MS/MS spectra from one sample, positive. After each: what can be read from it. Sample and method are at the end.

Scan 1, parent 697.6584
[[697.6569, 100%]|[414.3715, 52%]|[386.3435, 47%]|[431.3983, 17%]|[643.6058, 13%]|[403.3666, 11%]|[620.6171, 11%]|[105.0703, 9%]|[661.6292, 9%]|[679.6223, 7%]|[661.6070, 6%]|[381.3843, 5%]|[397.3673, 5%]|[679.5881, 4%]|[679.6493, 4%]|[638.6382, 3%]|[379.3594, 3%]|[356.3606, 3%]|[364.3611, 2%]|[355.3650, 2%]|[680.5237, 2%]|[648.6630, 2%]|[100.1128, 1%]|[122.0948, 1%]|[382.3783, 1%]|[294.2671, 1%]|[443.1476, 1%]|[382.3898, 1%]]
Likely formula C46H84N2O2 ([M+H]+, ion C46H85N2O2+). Elutes at 788 s.
Peak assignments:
- m/z 105.0703 C8H9+
- m/z 379.3594 C25H47O2+
- m/z 381.3843 C24H49N2O+
- m/z 386.3435 C26H44NO+
- m/z 403.3666 C26H47N2O+
- m/z 414.3715 C28H48NO+
- m/z 431.3983 C28H51N2O+
- m/z 620.6171 C44H78N+ loss of C2H7NO2
- m/z 679.6493 C46H83N2O+ loss of H2O
- m/z 697.6569 C46H85N2O2+ (precursor)
Chance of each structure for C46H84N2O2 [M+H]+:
- CCCCCCCCCCCCCCCCCCCC(=O)NCc1cccc(CNC(=O)CCCCCCCCCCCCCCCCC)c1 (in silico) 16%
- none of these 84%

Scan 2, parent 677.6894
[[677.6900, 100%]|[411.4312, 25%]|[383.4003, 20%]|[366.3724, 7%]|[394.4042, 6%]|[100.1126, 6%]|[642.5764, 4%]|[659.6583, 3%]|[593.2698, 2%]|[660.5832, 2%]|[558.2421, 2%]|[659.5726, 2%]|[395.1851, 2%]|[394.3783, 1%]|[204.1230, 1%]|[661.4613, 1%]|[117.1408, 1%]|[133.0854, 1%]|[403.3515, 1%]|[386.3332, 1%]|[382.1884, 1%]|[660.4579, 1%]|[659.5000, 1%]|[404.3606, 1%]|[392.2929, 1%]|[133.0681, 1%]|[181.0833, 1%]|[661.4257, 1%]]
Likely formula C44H88N2O2 ([M+H]+, ion C44H89N2O2+). Likely class: Fatty Acyls. Elutes at 791 s.
Peak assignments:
- m/z 100.1126 C6H14N+
- m/z 366.3724 C24H48NO+
- m/z 383.4003 C24H51N2O+
- m/z 394.4042 C26H52NO+
- m/z 411.4312 C26H55N2O+
- m/z 677.6900 C44H89N2O2+ (precursor)
Chance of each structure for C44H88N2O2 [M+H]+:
- CCCCCCCCCCCCCCCCCCCC(=O)NCCCCCCNC(=O)CCCCCCCCCCCCCCCCC (in silico) 16%
- none of these 84%

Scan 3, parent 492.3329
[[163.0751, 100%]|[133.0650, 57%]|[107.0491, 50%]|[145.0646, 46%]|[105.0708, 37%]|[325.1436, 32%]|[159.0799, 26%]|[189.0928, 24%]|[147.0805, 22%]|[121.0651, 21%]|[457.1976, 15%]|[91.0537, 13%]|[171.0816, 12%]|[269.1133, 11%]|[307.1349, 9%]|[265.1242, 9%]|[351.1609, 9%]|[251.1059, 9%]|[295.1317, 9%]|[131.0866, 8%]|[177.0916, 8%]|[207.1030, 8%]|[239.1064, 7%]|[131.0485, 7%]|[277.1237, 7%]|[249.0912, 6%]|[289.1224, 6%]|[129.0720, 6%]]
Small ions: 131.0866 C10H11+, 105.0708 C8H9+. Elutes at 796 s.

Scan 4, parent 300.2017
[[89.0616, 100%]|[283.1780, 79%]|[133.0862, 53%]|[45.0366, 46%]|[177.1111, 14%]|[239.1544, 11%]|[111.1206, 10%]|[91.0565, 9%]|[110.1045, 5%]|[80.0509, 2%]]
Tentative composition C12H30NO7+. This spectrum alone may not be enough to confirm it. Some main peaks are unassigned, so the spectrum may be mixed. Elutes at 799 s.

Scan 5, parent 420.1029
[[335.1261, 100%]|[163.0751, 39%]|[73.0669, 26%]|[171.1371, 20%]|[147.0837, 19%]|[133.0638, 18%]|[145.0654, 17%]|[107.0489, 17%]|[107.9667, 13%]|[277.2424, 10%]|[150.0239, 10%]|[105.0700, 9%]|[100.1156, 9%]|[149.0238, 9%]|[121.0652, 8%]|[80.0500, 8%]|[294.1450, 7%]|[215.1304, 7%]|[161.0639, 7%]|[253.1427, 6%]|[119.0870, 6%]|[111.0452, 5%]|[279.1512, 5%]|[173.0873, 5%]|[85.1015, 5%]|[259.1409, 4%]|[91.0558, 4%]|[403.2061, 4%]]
Tentative composition C19H16F6NO3+. Some main peaks are unassigned, so the spectrum may be mixed. Elutes at 801 s.

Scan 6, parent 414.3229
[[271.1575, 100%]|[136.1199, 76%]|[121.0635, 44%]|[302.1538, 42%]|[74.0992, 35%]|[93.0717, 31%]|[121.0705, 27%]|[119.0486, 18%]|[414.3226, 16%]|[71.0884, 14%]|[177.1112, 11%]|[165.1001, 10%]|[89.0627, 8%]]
Tentative composition C23H44NO5+. A better scan would help confirm this. Elutes at 801 s.

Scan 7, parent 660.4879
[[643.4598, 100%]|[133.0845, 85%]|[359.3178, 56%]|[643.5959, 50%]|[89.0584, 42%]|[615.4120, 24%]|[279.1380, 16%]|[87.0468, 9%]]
Neutral losses: NH3 to 643.4598. Small ions: 89.0584 C4H9O2+. Commonly read as 89.0584 (polyethylene glycol unit), though other structures fit. Elutes at 801 s.

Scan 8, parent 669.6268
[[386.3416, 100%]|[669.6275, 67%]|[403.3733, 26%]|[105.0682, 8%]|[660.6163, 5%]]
Tentative composition C44H81N2O2+. A better scan would help confirm this. Elutes at 801 s.
Peak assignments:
- m/z 386.3416 C26H44NO+
- m/z 669.6275 C44H81N2O2+ (precursor)
Chance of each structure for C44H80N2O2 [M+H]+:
- CCCCCCCCCCCCCCCCCC(=O)NCc1cccc(CNC(=O)CCCCCCCCCCCCCCCCC)c1 38%
- none of these 62%

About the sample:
Acquired on: TripleTOF 5600
Sample metadata: run type: pooled QC; method: positive mode, TripleTOF 5600
Study: Nitrogen deposition soil samples
MassIVE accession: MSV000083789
